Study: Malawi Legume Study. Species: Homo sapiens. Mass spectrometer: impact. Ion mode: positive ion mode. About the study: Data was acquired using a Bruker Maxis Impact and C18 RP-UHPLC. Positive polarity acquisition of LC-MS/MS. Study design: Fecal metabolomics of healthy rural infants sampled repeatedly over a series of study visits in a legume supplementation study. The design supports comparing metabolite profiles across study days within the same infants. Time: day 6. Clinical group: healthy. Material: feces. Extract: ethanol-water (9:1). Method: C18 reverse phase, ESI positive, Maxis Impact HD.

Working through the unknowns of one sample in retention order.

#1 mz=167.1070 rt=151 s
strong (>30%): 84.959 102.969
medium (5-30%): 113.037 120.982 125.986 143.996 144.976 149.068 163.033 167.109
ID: Tentative composition C10H15O2+. Much of the strong signal is not assigned to this ion.

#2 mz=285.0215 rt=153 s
strong (>30%): 156.012 [C6H6NO2S+] 285.023 [precursor]
medium (5-30%): 92.050 [C6H6N+] 108.045 [C6H6NO+] 130.015 157.014
weak (<5%): 147.041 256.050 262.042 280.053
ID: [M+H]+ of C10H9ClN4O2S; best candidate, uncertain: Sulfachloropyridazine, Nc1ccc(S(=O)(=O)Nc2ccc(Cl)nn2)cc1. Likely class: Benzene and substituted derivatives. This scan alone may not settle the call.
Candidates for C10H9ClN4O2S [M+H]+, with the chance of each: Sulfachloropyridazine, Nc1ccc(S(=O)(=O)Nc2ccc(Cl)nn2)cc1 0.52; Sulfaclozine, Nc1ccc(S(=O)(=O)Nc2cncc(Cl)n2)cc1 0.33; something else 0.15

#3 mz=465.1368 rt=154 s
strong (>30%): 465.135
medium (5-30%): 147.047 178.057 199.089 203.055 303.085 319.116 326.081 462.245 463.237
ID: Tentative composition C20H26NaO11+. This scan alone may not settle the call.

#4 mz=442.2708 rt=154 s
strong (>30%): 206.119 [C12H16NO2+] 442.271 [precursor]
medium (5-30%): 205.136 277.194 [C21H25+]
weak (<5%): 207.124 220.136 276.208 [C16H26N3O+] 294.220 [C21H28N+] 425.245 [C25H33N2O4+] 440.256
ID: Likely formula C25H35N3O4 ([M+H]+, ion C25H36N3O4+).
Candidates for C25H35N3O4 [M+H]+, with the chance of each: NCCCCN(CCCNC(=O)CCc1ccc(O)cc1)C(=O)CCc1ccc(O)cc1 (in silico) 0.11; O=C(CCc1ccc(O)cc1)NCCCCNCCCNC(=O)CCc1ccc(O)cc1 (in silico) 0.05; something else 0.84

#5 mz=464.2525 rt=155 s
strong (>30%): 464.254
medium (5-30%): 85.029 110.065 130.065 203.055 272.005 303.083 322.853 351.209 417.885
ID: Tentative composition C25H35N3NaO4+. This ion alone may not settle the call.

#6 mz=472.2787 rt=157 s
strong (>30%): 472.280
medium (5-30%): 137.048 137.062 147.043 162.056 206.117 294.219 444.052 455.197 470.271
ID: Tentative composition C26H38N3O5+. This scan alone may not settle the call.

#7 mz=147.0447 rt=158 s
strong (>30%): 119.048 [C8H7O+] 147.045 [precursor]
medium (5-30%): 119.027 122.016 124.014 130.009 130.084
weak (<5%): 106.006
ID: Tentative composition C9H7O2+. This scan alone may not settle the call.

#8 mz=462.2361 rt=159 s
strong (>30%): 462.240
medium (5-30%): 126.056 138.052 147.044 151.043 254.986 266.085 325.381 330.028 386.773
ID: Tentative composition C25H33N3NaO4+. This ion alone may not settle the call.
